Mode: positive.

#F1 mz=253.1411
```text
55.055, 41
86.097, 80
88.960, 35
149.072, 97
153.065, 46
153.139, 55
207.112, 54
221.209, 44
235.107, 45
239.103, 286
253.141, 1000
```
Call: Small ions: 86.097 C5H12N+, 55.055 C4H7+. Formula: undetermined. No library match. Eluted at 2.5 min.

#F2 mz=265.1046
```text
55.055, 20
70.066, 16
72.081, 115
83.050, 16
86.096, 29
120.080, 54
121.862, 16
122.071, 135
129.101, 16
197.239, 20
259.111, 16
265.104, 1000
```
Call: Small ions: 122.071 C6H8N3+, 120.080 C8H10N+, 86.096 C5H12N+, 83.050 C5H7O+, 72.081 C4H10N+, 70.066 C4H8N+, 55.055 C4H7+. Formula candidates: C10H13N6O3+ (80% of fragment height). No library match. Eluted at 2.6 min.

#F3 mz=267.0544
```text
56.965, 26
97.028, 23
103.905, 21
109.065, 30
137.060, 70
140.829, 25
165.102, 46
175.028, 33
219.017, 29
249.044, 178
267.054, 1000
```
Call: Losses from the precursor: H2O to 249.044. Small ions: 109.065 C7H9O+. Formula candidates: C9H17O5P2+ (58% of fragment height). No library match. Eluted at 2.6 min.

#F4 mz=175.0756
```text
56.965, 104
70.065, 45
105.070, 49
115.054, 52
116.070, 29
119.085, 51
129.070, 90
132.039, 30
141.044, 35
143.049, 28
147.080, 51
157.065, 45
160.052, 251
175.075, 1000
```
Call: Losses from the precursor: H2O to 157.065, CO to 147.080, CH2O2 to 129.070, C2H4O2 to 115.054. Small ions: 129.070 C10H9+, 119.085 C9H11+, 115.054 C9H7+, 105.070 C8H9+, 70.065 C4H8N+. Formula: undetermined. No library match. Eluted at 2.8 min.

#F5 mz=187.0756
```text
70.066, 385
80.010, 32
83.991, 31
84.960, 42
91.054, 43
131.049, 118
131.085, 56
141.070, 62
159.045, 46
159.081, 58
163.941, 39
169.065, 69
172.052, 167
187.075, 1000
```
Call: Losses from the precursor: H2O to 169.065, CO to 159.081, C2H4 to 159.045, CH2O2 to 141.070. Small ions: 141.070 C11H9+, 131.085 C10H11+, 91.054 C7H7+, 70.066 C4H8N+. Formula: undetermined. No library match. Eluted at 2.8 min.

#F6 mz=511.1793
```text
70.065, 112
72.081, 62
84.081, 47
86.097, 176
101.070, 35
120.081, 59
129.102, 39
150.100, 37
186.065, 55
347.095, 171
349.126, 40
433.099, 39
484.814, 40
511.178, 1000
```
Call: Losses from the precursor: C6H10O5 to 349.126. Small ions: 129.102 C6H13N2O+, 120.081 C8H10N+, 86.097 C5H12N+, 84.081 C5H10N+, 72.081 C4H10N+, 70.065 C4H8N+. Formula: undetermined. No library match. Eluted at 2.8 min.

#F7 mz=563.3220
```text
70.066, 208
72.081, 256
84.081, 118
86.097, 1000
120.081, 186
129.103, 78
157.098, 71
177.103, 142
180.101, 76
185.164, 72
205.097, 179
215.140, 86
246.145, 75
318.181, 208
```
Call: Small ions: 129.103 C6H13N2O+, 120.081 C8H10N+, 86.097 C5H12N+, 84.081 C5H10N+, 72.081 C4H10N+, 70.066 C4H8N+. Formula: undetermined. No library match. Eluted at 2.8 min.

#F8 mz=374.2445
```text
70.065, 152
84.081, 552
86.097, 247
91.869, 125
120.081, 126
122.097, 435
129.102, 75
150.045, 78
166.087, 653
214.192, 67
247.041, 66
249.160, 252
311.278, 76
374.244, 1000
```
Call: Small ions: 122.097 C8H12N+, 120.081 C8H10N+, 86.097 C5H12N+, 84.081 C5H10N+, 70.065 C4H8N+. Formula candidates: C21H32N3O3+ (68% of fragment height). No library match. Eluted at 2.8 min.

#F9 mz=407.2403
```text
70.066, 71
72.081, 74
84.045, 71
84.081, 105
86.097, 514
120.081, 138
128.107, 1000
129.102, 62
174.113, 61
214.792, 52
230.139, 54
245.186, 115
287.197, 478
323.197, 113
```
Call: Small ions: 174.113 C8H16NO3+, 129.102 C6H13N2O+, 128.107 C7H14NO+, 120.081 C8H10N+, 86.097 C5H12N+, 84.081 C5H10N+, 84.045 C4H6NO+, 72.081 C4H10N+, 70.066 C4H8N+. Formula candidates: C19H31N6O4+ (84% of fragment height); C18H35N2O8+ (84% of fragment height). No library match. Eluted at 2.8 min.

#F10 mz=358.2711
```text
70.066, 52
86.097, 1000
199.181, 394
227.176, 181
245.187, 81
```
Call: C18H36N3O4+; most likely C18H35N3O4 as [M+H]+. No structure assigned. Estimated probability 0.99. Eluted at 2.9 min.
Possible structures for C18H35N3O4 [M+H]+ (probability): Leu-leu-leu, CC(C)CC(N)C(=O)NC(CC(C)C)C(=O)NC(CC(C)C)C(=O)O: 0.15 | Ile-Ile-Ile, CCC(C)C(N)C(=O)NC(C(=O)NC(C(=O)O)C(C)CC)C(C)CC: 0.04 | none of these: 0.81
Peaks: 227.176 C12H23N2O2+ | 199.181 C11H23N2O+ | 86.097 C5H12N+ | 70.066 C4H8N+

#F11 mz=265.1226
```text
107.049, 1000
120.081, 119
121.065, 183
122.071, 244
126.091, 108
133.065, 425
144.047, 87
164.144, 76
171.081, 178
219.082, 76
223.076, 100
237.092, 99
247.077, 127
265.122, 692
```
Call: Small ions: 122.071 C6H8N3+, 121.065 C8H9O+, 120.081 C8H10N+, 107.049 C7H7O+. Formula: undetermined. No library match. Eluted at 2.9 min.

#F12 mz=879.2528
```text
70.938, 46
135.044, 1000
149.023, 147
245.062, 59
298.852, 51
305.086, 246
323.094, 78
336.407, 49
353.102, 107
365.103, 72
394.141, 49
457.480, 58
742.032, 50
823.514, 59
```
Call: Tentatively O=C(c1ccc2c(c1)OCO2)C1COC(c2ccc3c(c2)OCO3)C1COC1OC(CO)C(OC2OC(CO)C(OC3OC(CO)C(O)C(O)C3O)C(O)C2O)C(O)C1O or a related isomer (C38H48O22, [M+Na]+). Another ion of the same compound would help confirm this. Estimated probability 0.51. Eluted at 2.9 min.
Peaks: 365.103 C21H17O6+ | 353.102 C20H17O6+ | 323.094 C10H20NaO10+ | 305.086 C12H17O9+ | 245.062 C8H14NaO7+ | 149.023 C8H5O3+ | 135.044 C8H7O2+

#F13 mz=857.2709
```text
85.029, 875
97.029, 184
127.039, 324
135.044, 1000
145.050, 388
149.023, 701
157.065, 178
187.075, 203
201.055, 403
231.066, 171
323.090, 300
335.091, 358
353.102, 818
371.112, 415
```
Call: C38H49O22+; most likely C38H48O22 as [M+H]+. No structure assigned. Estimated probability 0.96. Eluted at 2.9 min.
Possible structures for C38H48O22 [M+H]+ (probability): OCC1OC(OCC2OC(OCC3OC(Oc4cc5c(cc4C4OCC6C(c7ccc8c(c7)OCO8)OCC46)OCO5)C(O)C(O)C3O)C(O)C(O)C2O)C(O)C(O)C1O: 0.13 | OCC1OC(OCC2OC(Oc3cc4c(cc3C3OCC5C(c6ccc7c(c6)OCO7)OCC35)OCO4)C(OC3OC(CO)C(O)C(O)C3O)C(O)C2O)C(O)C(O)C1O: 0.08 | OCC1OC(OCC2OC(Oc3cc4c(cc3C3OCC5C(c6ccc7c(c6)OCO7)OCC35)OCO4)C(O)C(OC3OC(CO)C(O)C(O)C3O)C2O)C(O)C(O)C1O: 0.04 | none of these: 0.75
Peaks: 371.112 C20H19O7+ | 353.102 C20H17O6+ | 335.091 C20H15O5+ | 231.066 C13H11O4+ | 201.055 C12H9O3+ | 187.075 C12H11O2+ | 157.065 C11H9O+ | 149.023 C8H5O3+ | 145.050 C6H9O4+ | 135.044 C8H7O2+ | 127.039 C6H7O3+ | 97.029 C5H5O2+ | 85.029 C4H5O2+

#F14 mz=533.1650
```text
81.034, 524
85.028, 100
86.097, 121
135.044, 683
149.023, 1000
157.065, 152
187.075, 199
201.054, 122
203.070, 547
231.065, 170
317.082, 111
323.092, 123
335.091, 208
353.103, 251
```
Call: Losses from the precursor: C6H12O6 to 353.103. Small ions: 86.097 C5H12N+, 85.028 C4H5O2+, 81.034 C5H5O+. Formula: undetermined. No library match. Eluted at 3.0 min.

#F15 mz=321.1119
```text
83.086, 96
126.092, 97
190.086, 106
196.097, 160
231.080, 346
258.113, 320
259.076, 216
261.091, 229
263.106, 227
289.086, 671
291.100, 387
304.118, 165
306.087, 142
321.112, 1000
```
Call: Losses from the precursor: CH4O to 289.086, C2H4O2 to 261.091. Small ions: 126.092 C7H12NO+, 83.086 C6H11+. Formula: undetermined. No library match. Eluted at 3.2 min.

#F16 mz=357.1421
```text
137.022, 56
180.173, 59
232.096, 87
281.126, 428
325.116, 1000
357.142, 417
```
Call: Ion formula probably C17H22N2NaO5+. Estimated probability 0.64. Eluted at 3.2 min.
Peaks: 357.142 C17H22N2NaO5+ (precursor) | 325.116 C16H18N2NaO4+ | 281.126 C15H18N2NaO2+ | 137.022 C7H5O3+

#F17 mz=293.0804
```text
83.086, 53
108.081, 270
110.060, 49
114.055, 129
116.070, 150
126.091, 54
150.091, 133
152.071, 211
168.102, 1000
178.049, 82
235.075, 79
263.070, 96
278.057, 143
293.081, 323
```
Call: Ion formula probably C10H17N2O6S+. Estimated probability 0.52. Eluted at 3.3 min.
Peaks: 293.081 C10H17N2O6S+ (precursor) | 278.057 C9H14N2O6S+• | 263.070 C9H15N2O5S+ | 235.075 C8H15N2O4S+ | 178.049 C9H8NO3+ | 168.102 C9H14NO2+ | 152.071 C8H10NO2+ | 150.091 C9H12NO+ | 126.091 C7H12NO+ | 116.070 C5H10NO2+ | 114.055 C5H8NO2+ | 110.060 C6H8NO+ | 108.081 C7H10N+ | 83.086 C6H11+

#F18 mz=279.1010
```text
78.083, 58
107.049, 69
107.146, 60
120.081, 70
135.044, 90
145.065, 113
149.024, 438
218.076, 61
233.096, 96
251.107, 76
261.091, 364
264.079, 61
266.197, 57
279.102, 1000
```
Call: Losses from the precursor: H2O to 261.091, CO to 251.107, CH2O2 to 233.096. Formula candidates: C18H15O3+ (64% of fragment height); C10H19N2O5S+ (74% of fragment height). Under C18H15O3+: fragment formulas: 261.091 C18H13O2+, 251.107 C17H15O2+, 233.096 C17H13O+, 149.024 C8H5O3+, 145.065 C10H9O+, 135.044 C8H7O2+, 107.049 C7H7O+. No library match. Eluted at 3.4 min.

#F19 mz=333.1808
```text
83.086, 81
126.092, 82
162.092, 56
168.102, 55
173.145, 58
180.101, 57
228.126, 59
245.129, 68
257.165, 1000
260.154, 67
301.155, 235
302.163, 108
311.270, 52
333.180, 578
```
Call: Ion formula probably C18H25N2O4+. Estimated probability 0.77. Eluted at 3.5 min.
Peaks: 333.180 C18H25N2O4+ (precursor) | 302.163 C17H22N2O3+• | 301.155 C17H21N2O3+ | 257.165 C16H21N2O+ | 245.129 C14H17N2O2+ | 168.102 C9H14NO2+ | 162.092 C10H12NO+ | 126.092 C7H12NO+ | 83.086 C6H11+

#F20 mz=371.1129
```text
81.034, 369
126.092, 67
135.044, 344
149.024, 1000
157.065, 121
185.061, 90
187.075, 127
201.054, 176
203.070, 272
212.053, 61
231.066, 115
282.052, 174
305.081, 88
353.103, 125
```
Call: Tentatively OC1OCC2C(c3ccc4c(c3)OCO4)OC(c3ccc4c(c3)OCO4)C12 or a related isomer (C20H18O7, [M+H]+). Likely class: Furanoid lignans. Estimated probability 0.50. Eluted at 3.5 min.
Possible structures for C20H18O7 [M+H]+ (probability): Sesaminone, O=C(c1ccc2c(c1)OCO2)C1COC(c2ccc3c(c2)OCO3)C1CO: 0.15 | 4-Hydroxysesamin, OC1OC(c2ccc3c(c2)OCO3)C2COC(c3ccc4c(c3)OCO4)C12: 0.09 | paulownin, OC12COC(c3ccc4c(c3)OCO4)C1COC2c1ccc2c(c1)OCO2: 0.07 | OC1OCC2C(c3ccc4c(c3)OCO4)OC(c3ccc4c(c3)OCO4)C12: 0.03 | OC1(c2ccc3c(c2)OCO3)OCC2C(c3ccc4c(c3)OCO4)OCC21 (in silico): 0.03 | none of these: 0.63
Peaks: 353.103 C20H17O6+ | 305.081 C19H13O4+ | 282.052 C16H10O5+• | 231.066 C13H11O4+ | 203.070 C12H11O3+ | 201.054 C12H9O3+ | 187.075 C12H11O2+ | 157.065 C11H9O+ | 149.024 C8H5O3+ | 135.044 C8H7O2+ | 81.034 C5H5O+

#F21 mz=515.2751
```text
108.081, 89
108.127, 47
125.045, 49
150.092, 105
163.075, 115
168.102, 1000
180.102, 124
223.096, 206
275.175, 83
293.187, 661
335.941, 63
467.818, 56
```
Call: Formula candidates: C28H39N2O7+ (85% of fragment height). Under C28H39N2O7+: fragments: 293.187 C16H25N2O3+, 275.175 C16H23N2O2+, 223.096 C12H15O4+, 180.102 C10H14NO2+, 168.102 C9H14NO2+, 163.075 C10H11O2+, 150.092 C9H12NO+, 125.045 C3H9O5+, 108.081 C7H10N+. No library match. Eluted at 3.7 min.

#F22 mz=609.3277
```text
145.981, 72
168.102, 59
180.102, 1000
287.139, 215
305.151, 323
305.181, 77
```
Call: Ion formula probably C33H45N4O7+. Likely class: Tetrapyrroles and derivatives. Estimated probability 0.79. Eluted at 3.9 min.
Peaks: 305.181 C12H25N4O5+ | 305.151 C16H21N2O4+ | 287.139 C16H19N2O3+ | 180.102 C10H14NO2+ | 168.102 C9H14NO2+

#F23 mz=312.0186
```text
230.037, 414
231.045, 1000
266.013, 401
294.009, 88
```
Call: [M+H]+ of C14H11Cl2NO3; probably 5-Hydroxy Diclofenac, O=C(O)Cc1cc(O)ccc1Nc1c(Cl)cccc1Cl or a near isomer. Likely class: Benzene and substituted derivatives. Estimated probability 0.90. Eluted at 4.1 min.
Possible structures for C14H11Cl2NO3 [M+H]+ (probability): 4`-Hydroxy Diclofenac, O=C(O)Cc1ccccc1Nc1c(Cl)cc(O)cc1Cl: 0.30 | 5-Hydroxy Diclofenac, O=C(O)Cc1cc(O)ccc1Nc1c(Cl)cccc1Cl: 0.11 | 3'-hydroxydiclofenac, O=C(O)Cc1ccccc1Nc1c(Cl)ccc(O)c1Cl: 0.07 | none of these: 0.52
Peaks: 294.009 C14H10Cl2NO2+ | 266.013 C13H10Cl2NO+ | 231.045 C13H10ClNO+• | 230.037 C13H9ClNO+

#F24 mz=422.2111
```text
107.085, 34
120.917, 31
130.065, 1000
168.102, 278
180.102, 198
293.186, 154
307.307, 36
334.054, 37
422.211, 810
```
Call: Formula candidates: C21H32N3O4S+ (78% of fragment height). Top candidate: [M+H]+ of C21H31N3O4S. Under C21H32N3O4S+: fragments: 293.186 C16H25N2O3+, 180.102 C10H14NO2+, 168.102 C9H14NO2+, 130.065 C9H8N+. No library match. Eluted at 4.2 min.

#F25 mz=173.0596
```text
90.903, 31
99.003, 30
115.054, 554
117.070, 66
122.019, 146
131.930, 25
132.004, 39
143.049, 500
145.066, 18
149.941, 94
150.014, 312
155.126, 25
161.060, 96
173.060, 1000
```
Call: Ion formula probably C11H9O2+. This spectrum alone may not be enough to confirm it. Estimated probability 0.74. Eluted at 4.3 min.
Peaks: 173.060 C11H9O2+ (precursor) | 143.049 C10H7O+ | 117.070 C9H9+ | 115.054 C9H7+

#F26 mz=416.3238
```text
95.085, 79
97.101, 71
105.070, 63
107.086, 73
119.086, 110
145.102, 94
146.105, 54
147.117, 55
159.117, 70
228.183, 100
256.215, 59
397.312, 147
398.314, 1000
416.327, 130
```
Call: Ion formula C27H43O3+; adduct and structure open. What was isolated is the M+1 isotope of that ion. Eluted at 5.0 min.

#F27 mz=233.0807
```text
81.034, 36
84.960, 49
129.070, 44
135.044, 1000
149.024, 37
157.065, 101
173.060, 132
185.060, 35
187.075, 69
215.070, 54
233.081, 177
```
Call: Ion formula probably C13H13O4+. This spectrum alone may not be enough to confirm it. Estimated probability 0.84. Eluted at 5.0 min.
Possible structures for C13H12O4 [M+H]+ (probability): 5-(1,3-benzodioxol-5-yl)-3-methylpenta-2,4-dienoic acid, CC(C=Cc1ccc2c(c1)OCO2)=CC(=O)O: 0.10 | O=C1CCC(C=Cc2ccc3c(c2)OCO3)O1 (in silico): 0.05 | O=C1CC2Cc3cc4c(cc3CC2O1)OCO4: 0.03 | none of these: 0.82
Peaks: 233.081 C13H13O4+ (precursor) | 215.070 C13H11O3+ | 187.075 C12H11O2+ | 173.060 C11H9O2+ | 157.065 C11H9O+ | 135.044 C8H7O2+ | 129.070 C10H9+

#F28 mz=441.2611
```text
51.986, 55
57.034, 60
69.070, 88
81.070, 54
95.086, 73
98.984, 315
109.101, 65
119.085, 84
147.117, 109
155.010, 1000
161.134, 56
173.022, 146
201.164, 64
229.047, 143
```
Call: Tentatively the lipid LPG O-14:1 (C20H41O8P, [M+H]+). Estimated probability 0.62. Eluted at 5.2 min.
Peaks: 229.047 C6H14O7P+ | 201.164 C15H21+ | 173.022 C3H10O6P+ | 155.010 C3H8O5P+ | 147.117 C11H15+ | 119.085 C9H11+ | 109.101 C8H13+ | 98.984 H4O4P+ | 95.086 C7H11+ | 81.070 C6H9+ | 69.070 C5H9+ | 57.034 C3H5O+

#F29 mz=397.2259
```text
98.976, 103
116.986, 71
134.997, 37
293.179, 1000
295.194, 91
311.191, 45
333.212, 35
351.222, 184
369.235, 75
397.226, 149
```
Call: Losses from the precursor: CH2O2 to 351.222. Formula candidates: C18H39O5P2+ (68% of fragment height). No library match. Eluted at 5.5 min.

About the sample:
Species: Homo sapiens
Mass spectrometer: Q Exactive
Clinical group: rheumatoid arthritis
Time: day 0 of diet
Material: feces
Treatment: Rox diet
Dataset: Pilot Data - Human Rheumatoid arthritis
